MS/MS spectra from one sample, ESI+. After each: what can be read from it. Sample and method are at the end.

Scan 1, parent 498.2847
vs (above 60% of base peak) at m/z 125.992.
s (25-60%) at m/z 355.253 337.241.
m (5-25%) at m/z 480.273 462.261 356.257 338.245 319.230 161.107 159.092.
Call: Precursor loses H2O to 480.273. Fragments with one fitting formula: 161.107 C10H13N2+, 159.092 C10H11N2+. Formula: undetermined. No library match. tR 3.7 min.

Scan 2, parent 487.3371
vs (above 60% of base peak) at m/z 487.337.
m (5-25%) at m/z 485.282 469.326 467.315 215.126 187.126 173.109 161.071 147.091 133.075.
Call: Precursor loses H2O to 469.326. Formula: undetermined. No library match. tR 3.8 min.

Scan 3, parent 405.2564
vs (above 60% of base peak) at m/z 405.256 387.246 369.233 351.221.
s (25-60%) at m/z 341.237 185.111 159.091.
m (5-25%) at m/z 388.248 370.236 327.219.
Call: Precursor loses H2O to 387.246, 2 H2O to 369.233. Formula: undetermined. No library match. tR 3.8 min.

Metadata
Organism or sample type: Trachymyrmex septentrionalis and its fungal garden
Instrument: impact HD
This injection: latitude and longitude as deposited: 39.72 N, 74.69 W; extract: dichloromethane:methanol 2:1; material: fungus garden; chamber: top
Dataset: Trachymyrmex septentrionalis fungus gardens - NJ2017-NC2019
